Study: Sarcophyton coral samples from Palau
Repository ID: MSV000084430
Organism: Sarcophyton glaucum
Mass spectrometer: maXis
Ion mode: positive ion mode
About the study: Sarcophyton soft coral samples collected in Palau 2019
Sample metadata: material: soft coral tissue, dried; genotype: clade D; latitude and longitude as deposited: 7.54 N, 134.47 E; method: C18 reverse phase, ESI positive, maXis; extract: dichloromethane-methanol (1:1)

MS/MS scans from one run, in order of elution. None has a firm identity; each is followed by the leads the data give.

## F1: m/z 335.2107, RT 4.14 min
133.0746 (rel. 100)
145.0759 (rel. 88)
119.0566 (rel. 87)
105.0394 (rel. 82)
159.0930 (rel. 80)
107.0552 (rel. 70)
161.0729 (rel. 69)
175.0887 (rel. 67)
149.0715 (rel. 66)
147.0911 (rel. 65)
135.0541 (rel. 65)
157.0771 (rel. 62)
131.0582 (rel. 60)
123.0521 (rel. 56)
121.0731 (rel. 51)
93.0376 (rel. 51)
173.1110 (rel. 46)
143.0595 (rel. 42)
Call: Not annotated.

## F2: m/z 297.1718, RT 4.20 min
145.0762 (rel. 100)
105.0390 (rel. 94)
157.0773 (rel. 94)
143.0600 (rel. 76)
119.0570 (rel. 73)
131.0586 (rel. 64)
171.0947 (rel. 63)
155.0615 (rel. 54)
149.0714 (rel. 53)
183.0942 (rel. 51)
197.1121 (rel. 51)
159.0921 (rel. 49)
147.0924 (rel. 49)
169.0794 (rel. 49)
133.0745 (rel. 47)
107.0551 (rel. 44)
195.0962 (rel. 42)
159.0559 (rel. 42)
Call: Small ions: 143.0600 C9H7N2+.

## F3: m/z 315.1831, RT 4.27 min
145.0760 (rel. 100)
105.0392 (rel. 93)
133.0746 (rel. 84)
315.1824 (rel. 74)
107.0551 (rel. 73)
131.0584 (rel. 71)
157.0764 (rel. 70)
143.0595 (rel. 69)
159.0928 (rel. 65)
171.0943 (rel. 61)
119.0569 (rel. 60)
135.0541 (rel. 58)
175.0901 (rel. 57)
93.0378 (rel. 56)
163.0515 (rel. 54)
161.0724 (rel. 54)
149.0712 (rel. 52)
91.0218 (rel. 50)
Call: No annotation.

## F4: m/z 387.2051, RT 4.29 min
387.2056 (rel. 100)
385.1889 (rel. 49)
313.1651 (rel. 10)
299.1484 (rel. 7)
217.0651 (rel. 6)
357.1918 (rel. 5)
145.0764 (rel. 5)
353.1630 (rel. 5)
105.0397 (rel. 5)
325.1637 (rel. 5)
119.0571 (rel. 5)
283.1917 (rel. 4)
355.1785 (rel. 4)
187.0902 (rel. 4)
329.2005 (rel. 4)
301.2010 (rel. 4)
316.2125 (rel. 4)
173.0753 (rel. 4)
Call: No annotation.

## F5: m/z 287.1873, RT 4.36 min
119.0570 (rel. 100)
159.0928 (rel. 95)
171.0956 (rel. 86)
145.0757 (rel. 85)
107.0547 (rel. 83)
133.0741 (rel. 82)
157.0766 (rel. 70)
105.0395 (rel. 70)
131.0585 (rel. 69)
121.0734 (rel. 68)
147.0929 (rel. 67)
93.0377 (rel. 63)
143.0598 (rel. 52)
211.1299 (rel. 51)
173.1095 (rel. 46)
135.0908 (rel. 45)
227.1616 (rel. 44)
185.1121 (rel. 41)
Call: Small ions: 143.0598 C9H7N2+.

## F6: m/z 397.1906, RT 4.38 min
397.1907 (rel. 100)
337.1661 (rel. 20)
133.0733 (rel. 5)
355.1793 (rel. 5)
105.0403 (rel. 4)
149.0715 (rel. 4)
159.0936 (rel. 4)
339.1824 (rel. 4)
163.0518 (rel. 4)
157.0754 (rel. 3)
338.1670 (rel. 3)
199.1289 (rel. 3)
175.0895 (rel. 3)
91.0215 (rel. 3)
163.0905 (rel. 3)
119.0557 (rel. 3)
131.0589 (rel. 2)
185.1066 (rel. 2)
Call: Mass differences fit C2H2O to 355.1793.

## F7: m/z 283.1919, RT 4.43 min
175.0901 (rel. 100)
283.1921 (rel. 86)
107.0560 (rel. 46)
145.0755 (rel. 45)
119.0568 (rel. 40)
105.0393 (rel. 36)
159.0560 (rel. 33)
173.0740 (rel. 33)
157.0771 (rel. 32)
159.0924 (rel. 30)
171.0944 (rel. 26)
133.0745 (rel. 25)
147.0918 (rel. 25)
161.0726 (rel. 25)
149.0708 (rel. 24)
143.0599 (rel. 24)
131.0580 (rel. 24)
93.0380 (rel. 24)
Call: Small ions: 143.0599 C9H7N2+.

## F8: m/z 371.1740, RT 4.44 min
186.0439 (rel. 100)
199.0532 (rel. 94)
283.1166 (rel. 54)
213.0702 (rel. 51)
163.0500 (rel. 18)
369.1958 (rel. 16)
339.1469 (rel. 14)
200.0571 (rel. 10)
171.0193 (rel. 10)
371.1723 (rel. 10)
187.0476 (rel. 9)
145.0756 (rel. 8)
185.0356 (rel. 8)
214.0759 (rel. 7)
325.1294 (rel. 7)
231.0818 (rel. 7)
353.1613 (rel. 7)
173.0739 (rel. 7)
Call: Mass differences fit CH4O to 339.1469.

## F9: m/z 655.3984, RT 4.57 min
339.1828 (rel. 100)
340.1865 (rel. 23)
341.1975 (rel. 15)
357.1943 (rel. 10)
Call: Tentative composition C40H56NaO6+.

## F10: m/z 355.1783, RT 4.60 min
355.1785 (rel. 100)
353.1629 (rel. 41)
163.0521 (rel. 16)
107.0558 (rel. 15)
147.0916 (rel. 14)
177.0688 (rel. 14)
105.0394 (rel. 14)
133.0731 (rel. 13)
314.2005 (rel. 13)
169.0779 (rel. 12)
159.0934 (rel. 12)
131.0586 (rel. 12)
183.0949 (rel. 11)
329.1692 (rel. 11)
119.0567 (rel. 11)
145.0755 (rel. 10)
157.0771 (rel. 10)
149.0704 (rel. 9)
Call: No confident match or formula.

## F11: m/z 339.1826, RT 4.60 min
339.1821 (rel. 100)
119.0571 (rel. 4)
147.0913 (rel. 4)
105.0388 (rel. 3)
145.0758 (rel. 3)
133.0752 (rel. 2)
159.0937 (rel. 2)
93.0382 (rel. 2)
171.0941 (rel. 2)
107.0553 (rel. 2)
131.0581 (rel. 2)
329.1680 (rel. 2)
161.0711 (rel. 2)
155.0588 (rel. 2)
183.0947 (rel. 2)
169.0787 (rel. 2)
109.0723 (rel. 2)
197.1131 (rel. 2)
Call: Tentative composition C19H23N4O2+. This scan alone may not settle the call.

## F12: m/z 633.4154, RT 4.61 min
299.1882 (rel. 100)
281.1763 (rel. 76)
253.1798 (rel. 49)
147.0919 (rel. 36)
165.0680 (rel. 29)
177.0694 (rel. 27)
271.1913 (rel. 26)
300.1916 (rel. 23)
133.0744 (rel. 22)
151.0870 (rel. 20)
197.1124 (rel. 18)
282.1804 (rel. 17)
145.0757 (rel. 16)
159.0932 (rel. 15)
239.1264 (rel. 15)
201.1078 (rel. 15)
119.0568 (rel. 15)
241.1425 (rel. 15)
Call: Composition C40H57O6+; not identified further. This ion alone may not settle the call.

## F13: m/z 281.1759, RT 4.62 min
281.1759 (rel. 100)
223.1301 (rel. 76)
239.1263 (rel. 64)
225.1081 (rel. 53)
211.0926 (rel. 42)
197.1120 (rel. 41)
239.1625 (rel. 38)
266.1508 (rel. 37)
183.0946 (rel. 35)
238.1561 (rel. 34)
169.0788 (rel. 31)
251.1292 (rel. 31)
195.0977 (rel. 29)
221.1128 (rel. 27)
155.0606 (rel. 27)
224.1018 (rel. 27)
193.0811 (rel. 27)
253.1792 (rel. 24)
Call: Not annotated.

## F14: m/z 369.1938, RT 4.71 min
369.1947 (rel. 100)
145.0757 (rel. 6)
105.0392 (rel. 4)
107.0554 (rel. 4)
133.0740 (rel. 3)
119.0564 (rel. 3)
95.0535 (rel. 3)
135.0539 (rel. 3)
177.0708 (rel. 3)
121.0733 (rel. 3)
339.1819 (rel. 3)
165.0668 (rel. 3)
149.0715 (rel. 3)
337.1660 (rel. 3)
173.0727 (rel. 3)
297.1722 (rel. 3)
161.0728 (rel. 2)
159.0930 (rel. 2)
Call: Mass differences fit CH2O to 339.1819, CH4O to 337.1660.

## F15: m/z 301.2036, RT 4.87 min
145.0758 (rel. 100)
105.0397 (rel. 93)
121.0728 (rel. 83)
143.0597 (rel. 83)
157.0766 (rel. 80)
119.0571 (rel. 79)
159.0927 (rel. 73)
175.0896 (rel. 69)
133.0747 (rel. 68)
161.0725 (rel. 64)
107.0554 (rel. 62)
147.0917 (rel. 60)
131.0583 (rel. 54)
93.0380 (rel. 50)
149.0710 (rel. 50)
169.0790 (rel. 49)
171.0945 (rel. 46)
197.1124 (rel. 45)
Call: No confident match or formula.

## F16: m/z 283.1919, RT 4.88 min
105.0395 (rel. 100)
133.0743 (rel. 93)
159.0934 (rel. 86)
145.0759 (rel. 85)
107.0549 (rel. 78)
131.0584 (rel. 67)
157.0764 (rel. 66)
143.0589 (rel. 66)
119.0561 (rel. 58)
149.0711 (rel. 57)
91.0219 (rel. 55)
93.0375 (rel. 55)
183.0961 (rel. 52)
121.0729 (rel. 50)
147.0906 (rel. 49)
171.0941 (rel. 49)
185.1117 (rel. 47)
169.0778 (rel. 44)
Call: Unassigned.

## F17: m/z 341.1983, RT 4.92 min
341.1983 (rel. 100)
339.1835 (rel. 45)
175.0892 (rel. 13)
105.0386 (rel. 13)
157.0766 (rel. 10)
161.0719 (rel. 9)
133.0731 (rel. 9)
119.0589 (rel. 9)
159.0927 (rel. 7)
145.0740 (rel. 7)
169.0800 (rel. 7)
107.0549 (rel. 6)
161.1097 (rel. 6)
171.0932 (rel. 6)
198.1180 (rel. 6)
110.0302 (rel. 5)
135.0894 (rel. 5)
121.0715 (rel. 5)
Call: Unknown.

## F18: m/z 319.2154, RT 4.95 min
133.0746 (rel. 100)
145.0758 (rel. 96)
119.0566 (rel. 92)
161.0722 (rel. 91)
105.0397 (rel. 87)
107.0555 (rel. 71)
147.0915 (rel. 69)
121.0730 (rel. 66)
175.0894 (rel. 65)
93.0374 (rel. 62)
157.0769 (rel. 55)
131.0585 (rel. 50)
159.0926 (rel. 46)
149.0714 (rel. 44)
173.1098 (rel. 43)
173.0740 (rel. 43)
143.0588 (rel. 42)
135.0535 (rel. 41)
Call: No annotation.

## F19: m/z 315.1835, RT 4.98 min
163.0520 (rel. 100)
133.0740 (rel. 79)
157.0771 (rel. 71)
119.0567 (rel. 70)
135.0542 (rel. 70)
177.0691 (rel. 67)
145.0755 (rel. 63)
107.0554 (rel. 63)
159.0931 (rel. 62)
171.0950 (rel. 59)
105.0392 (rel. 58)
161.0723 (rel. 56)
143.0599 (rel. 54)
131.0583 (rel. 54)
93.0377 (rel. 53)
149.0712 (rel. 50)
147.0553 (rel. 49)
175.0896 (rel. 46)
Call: Small ions: 143.0599 C9H7N2+.

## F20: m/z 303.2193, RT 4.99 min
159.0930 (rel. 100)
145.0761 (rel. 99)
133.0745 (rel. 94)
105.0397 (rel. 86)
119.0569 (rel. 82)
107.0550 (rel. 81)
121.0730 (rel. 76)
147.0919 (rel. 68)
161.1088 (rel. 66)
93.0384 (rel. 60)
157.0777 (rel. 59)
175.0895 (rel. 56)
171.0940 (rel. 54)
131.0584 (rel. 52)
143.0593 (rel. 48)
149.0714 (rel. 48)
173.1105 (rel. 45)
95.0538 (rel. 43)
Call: Unassigned.

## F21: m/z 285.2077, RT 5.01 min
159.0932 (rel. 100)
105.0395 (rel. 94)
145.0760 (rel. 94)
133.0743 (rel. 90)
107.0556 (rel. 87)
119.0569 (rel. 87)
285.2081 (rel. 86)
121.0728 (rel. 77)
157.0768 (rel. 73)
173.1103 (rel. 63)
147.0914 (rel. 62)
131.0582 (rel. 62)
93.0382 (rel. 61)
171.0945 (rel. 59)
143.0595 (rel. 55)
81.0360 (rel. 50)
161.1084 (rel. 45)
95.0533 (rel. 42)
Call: Not annotated.

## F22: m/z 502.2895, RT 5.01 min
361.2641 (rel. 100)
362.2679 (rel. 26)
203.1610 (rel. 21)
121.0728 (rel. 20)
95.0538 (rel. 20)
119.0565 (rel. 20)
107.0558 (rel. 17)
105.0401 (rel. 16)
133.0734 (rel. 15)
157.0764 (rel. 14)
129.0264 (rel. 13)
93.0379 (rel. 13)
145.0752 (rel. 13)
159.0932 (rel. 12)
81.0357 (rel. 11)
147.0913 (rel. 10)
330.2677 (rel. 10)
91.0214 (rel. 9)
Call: No confident match or formula.

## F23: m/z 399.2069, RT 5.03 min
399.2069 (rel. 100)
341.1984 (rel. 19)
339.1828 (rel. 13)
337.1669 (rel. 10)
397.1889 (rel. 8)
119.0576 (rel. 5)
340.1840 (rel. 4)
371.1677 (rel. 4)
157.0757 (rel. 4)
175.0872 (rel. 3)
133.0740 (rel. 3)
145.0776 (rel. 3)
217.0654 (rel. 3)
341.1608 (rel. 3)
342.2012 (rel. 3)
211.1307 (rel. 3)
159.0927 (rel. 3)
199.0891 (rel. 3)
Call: No annotation.

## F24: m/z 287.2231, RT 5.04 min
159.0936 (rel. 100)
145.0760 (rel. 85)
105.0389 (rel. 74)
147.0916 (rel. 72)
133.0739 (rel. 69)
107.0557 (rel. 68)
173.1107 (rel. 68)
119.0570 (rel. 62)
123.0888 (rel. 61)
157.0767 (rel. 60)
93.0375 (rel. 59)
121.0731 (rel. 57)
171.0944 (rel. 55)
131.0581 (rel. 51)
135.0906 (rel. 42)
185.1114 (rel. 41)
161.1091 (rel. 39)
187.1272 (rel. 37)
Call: No confident match or formula.

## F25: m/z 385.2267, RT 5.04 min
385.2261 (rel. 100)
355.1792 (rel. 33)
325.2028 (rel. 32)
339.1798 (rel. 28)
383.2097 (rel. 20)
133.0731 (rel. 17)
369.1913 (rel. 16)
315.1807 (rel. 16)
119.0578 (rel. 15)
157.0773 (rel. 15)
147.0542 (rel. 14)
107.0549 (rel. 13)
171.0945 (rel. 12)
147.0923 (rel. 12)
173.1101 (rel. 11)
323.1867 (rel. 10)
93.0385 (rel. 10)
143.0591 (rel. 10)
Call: Unassigned.
